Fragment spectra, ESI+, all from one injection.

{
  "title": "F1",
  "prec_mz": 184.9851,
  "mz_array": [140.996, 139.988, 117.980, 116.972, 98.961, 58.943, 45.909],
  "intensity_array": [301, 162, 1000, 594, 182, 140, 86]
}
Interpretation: Reads as inorganic or metal-containing ion. Observed at 12.8 min. Energy setting: 50.

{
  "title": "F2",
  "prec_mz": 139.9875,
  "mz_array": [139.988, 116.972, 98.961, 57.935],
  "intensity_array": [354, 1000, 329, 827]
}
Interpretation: Reads as inorganic or metal-containing ion. Observed at 12.8 min. Energy setting: 50.

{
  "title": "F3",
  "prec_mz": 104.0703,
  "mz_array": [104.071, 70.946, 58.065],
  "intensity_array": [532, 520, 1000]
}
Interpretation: Ion formula C4H10NO2+; adduct and structure open. A better scan would help confirm this. Observed at 12.8 min. Energy setting: 50.
Fragment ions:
104.071 C4H10NO2+ precursor
58.065 C3H8N+ (CH2O2 lost)

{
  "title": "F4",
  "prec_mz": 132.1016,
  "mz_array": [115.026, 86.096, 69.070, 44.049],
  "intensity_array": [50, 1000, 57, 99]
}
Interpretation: [M+H]+ of C6H13NO2; probably Leucine, CC(C)CC(N)C(=O)O or a near isomer. Observed at 12.8 min. Energy setting: 50.
Structure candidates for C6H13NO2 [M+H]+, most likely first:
Leucine, CC(C)CC(N)C(=O)O, p=0.82
something else, p=0.18
Fragment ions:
86.096 C5H12N+ (CH2O2 lost)
69.070 C5H9+ (CH5NO2 lost)
44.049 C2H6N+ (C4H8O2 lost)

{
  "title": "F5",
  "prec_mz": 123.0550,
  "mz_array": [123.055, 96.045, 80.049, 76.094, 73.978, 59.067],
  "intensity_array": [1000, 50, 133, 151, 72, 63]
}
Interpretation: Ion formula C6H7N2O+; adduct and structure open. A better scan would help confirm this. Observed at 12.8 min. Energy setting: 50.

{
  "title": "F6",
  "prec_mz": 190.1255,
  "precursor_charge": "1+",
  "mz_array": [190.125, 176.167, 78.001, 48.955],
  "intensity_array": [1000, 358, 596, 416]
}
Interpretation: Ion formula C9H20NOS+; adduct and structure open. A better scan would help confirm this. Observed at 12.8 min. Energy setting: 50.

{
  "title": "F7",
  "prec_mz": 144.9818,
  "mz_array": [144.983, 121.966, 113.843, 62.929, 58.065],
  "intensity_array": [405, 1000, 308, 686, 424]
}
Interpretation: Reads as inorganic or metal-containing ion. The spectrum may be mixed. Observed at 12.8 min. Energy setting: 50.

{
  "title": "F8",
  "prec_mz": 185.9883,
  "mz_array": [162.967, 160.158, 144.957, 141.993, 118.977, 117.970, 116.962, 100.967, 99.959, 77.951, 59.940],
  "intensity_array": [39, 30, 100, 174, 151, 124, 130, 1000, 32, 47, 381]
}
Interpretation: Reads as inorganic or metal-containing ion. The spectrum may be mixed. Observed at 12.8 min. Energy setting: 50.

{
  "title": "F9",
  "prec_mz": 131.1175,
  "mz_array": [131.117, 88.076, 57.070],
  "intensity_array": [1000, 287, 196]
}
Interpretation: C6H15N2O+; most likely C6H14N2O as [M+H]+. No structure assigned. Observed at 12.8 min. Energy setting: 50.
Fragment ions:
131.117 C6H15N2O+ precursor
88.076 C4H10NO+ (C2H5N lost)
57.070 C4H9+ (C2H6N2O lost)

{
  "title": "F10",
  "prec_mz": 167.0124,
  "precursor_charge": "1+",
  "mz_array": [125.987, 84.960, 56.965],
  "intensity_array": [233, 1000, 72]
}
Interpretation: Reads as inorganic or metal-containing ion. A better scan would help confirm this. Observed at 12.9 min. Energy setting: 50.

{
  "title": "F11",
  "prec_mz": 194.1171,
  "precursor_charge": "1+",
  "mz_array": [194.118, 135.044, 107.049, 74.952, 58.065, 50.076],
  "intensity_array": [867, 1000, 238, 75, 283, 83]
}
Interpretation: Neutral losses: C3H9N to 135.044. Observed at 12.9 min. Energy setting: 50.

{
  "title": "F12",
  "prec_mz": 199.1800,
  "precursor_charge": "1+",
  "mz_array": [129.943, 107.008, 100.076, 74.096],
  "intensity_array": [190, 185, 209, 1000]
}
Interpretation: C11H23N2O+; most likely C11H22N2O as [M+H]+. No structure assigned. Observed at 12.9 min. Energy setting: 50.
Structure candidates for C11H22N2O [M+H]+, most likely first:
3-cyclohexyl-1,1-diethylurea, CCN(CC)C(=O)NC1CCCCC1, p=0.20
something else, p=0.80
Fragment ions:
100.076 C5H10NO+ (C6H13N lost)
74.096 C4H12N+

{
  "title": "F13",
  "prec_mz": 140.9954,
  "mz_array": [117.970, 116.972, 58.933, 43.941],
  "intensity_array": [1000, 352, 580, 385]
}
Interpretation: Reads as inorganic or metal-containing ion. A better scan would help confirm this. Observed at 12.9 min. Energy setting: 50.

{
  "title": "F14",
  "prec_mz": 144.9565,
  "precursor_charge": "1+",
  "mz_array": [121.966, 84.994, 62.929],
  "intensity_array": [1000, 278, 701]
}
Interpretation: Reads as inorganic or metal-containing ion. Observed at 12.9 min. Energy setting: 50.

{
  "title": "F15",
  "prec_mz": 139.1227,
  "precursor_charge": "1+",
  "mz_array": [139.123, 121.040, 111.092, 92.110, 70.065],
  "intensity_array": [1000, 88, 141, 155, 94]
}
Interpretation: Ion formula C8H15N2+; adduct and structure open. Observed at 12.9 min. Energy setting: 50.

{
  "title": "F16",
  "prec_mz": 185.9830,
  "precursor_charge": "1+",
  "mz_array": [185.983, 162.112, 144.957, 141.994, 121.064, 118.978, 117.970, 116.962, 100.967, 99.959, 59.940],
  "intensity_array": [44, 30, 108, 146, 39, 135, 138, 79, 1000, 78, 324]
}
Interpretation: Reads as inorganic or metal-containing ion. Observed at 12.9 min. Energy setting: 50.

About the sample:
MS platform: Thermo Orbitrap Exploris 240
Run type: blank
Project: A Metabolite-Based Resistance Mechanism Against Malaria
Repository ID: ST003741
